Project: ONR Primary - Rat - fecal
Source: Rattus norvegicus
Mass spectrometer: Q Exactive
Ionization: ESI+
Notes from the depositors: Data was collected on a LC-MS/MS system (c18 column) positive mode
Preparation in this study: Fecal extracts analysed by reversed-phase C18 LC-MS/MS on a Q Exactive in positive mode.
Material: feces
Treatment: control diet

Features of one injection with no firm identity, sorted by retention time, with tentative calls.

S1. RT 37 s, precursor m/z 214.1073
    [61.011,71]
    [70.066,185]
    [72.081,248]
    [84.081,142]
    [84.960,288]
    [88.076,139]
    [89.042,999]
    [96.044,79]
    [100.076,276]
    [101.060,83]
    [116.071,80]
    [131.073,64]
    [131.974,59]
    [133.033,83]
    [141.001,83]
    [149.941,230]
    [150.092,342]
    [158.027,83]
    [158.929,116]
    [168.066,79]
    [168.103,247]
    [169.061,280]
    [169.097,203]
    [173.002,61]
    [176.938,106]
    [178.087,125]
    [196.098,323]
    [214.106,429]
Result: Ion formula probably C10H16NO4+.

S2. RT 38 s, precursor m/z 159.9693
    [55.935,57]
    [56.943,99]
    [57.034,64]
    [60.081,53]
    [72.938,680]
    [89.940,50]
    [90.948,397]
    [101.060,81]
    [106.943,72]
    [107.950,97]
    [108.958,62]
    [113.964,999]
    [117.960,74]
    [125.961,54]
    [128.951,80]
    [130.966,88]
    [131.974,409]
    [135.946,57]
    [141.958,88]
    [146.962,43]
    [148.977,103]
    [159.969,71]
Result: Likely inorganic or metal-containing ion.

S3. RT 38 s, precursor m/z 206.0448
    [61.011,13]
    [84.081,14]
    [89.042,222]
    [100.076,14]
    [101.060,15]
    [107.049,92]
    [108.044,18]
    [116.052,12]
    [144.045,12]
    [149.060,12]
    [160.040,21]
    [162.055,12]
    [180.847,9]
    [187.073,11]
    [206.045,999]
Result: Composition C10H8NO4+; not identified further.

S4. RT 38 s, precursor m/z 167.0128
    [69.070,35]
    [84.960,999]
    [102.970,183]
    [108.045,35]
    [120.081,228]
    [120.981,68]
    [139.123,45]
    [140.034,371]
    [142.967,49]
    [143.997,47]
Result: Probably not a sample metabolite as such: calcium adduct ion, CaC5H7N2O2+.

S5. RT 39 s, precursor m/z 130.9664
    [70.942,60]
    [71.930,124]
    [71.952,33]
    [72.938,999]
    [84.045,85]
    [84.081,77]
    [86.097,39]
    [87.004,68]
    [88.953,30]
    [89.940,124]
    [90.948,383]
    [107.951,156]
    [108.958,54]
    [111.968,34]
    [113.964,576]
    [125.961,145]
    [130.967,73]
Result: Likely inorganic or metal-containing ion.

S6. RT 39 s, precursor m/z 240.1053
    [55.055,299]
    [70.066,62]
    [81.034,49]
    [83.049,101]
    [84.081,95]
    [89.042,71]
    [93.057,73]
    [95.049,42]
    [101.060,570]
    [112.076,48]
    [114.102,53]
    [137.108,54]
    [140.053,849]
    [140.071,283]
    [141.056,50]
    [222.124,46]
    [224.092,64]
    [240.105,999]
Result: Ion C12H18NO2S+, likely [M+H]+ of C12H17NO2S; structure open.
Assigned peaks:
- 55.055: C4H7+
- 70.066: C4H8N+
- 81.034: C5H5O+
- 83.049: C5H7O+
- 84.081: C5H10N+
- 89.042: C4H9S+
- 95.049: C6H7O+
- 101.060: C5H9O2+
- 112.076: C6H10NO+
- 140.053: C7H10NS+
- 140.071: C7H10NO2+
- 240.105: precursor
Candidates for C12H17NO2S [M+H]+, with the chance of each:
- 5-hydroxy-N-(2-methylsulfanylphenyl)pentanamide, CSc1ccccc1NC(=O)CCCCO (38%)
- something else (62%)

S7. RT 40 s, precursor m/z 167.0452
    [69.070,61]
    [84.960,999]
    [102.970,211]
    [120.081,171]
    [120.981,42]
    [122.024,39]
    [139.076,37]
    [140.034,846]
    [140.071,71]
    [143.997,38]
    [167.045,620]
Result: Composition C7H7N2O3+; not identified further. A better scan would help confirm this.

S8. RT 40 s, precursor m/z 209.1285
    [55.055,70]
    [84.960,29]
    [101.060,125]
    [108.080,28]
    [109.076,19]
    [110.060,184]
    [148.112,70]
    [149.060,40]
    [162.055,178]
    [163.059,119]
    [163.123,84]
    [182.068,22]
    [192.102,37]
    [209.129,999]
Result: Ion formula probably C11H17N2O2+.
Assigned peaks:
- 55.055: C4H7+
- 101.060: C5H9O2+
- 108.080: C7H10N+
- 109.076: C6H9N2+
- 110.060: C6H8NO+
- 148.112: C10H14N+
- 149.060: C9H9O2+
- 163.123: C10H15N2+
- 192.102: C11H14NO2+
- 209.129: precursor
